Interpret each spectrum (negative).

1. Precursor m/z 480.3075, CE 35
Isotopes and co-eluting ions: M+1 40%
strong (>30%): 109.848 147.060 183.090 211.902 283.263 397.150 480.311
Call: A weak lead: LPE 18:0, C23H48NO7P, [M-H]-. Eluted at 3.0 min.

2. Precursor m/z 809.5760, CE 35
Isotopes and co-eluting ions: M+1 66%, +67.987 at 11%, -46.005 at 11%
strong (>30%): 125.096 [C8H13O-] 187.096 [C9H15O4-] 255.232 [C16H31O2-] 261.132 [C12H21O6-] 281.247 [C18H33O2-] 329.231 [C18H33O5-] 496.864 710.895
medium (5-30%): 100.933 793.580
Call: Tentative composition C46H81O11-. This ion alone may not settle the call. Estimated probability 0.59. Eluted at 3.0 min.

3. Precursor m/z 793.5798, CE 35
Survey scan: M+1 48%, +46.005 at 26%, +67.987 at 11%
strong (>30%): 793.580 [C46H81O10- (precursor)]
medium (5-30%): 125.096 [C8H13O-] 187.096 [C9H15O4-] 255.232 [C16H31O2-] 499.362 [C28H51O7-]
weak (<5%): 253.216 [C16H29O2-] 261.133 [C12H21O6-] 281.247 [C18H33O2-] 311.221 [C18H31O4-] 555.350 [C30H51O9-]
Call: Tentative composition C46H81O10-. Eluted at 3.0 min.

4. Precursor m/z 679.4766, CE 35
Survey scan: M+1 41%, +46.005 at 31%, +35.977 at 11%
strong (>30%): 125.096 [C8H13O-] 187.097 [C9H15O4-] 281.247 [C18H33O2-] 525.378 [C30H53O7-] 679.477 [C39H67O9- (precursor)]
medium (5-30%): 171.102 [C9H15O3-] 243.122 [C12H19O5-] 255.232 [C16H31O2-] 261.133 [C12H21O6-] 415.231 [C21H35O8-]
Call: Tentative composition C39H67O9-. Eluted at 3.0 min.

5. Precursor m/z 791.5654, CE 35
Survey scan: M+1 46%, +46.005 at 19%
strong (>30%): 125.096 [C8H13O-] 791.564 [C46H79O10- (precursor)]
medium (5-30%): 187.097 [C9H15O4-] 253.216 [C16H29O2-] 255.232 [C16H31O2-] 281.247 [C18H33O2-] 309.207 [C18H29O4-] 499.361 [C28H51O7-] 555.354 [C30H51O9-] 773.552 [C46H77O9-]
Call: Tentative composition C46H79O10-. Eluted at 3.0 min.

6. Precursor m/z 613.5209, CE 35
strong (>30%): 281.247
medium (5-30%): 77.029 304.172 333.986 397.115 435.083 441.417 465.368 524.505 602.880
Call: Tentative composition C40H69O4-. A better scan would help confirm this. Some main peaks are unassigned, so the spectrum may be mixed. Eluted at 3.0 min.

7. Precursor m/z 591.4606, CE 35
strong (>30%): 108.867 279.232 [C18H31O2-] 311.222 [C18H31O4-] 358.023
Call: Tentative composition C36H63O6-. Estimated probability 0.85. Eluted at 3.0 min.

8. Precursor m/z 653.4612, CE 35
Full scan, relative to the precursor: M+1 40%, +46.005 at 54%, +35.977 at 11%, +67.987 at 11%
strong (>30%): 125.096 [C8H13O-] 187.097 [C9H15O4-] 255.232 [C16H31O2-] 499.363 [C28H51O7-] 653.462 [C37H65O9- (precursor)]
medium (5-30%): 124.951 171.102 [C9H15O3-] 243.122 [C12H19O5-] 261.134 [C12H21O6-] 415.233 [C21H35O8-]
Call: Tentative composition C37H65O9-. Eluted at 3.0 min.

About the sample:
Organism: Homo sapiens
Mass spectrometer: Obitrap ID-X Tribrid
Sample metadata: clinical group: deceased body donor; material: tibial bone; time: 872 days post-mortem; decomposition stage: Skeletonised; method: HILIC, negative ESI, metabolomics
Dataset: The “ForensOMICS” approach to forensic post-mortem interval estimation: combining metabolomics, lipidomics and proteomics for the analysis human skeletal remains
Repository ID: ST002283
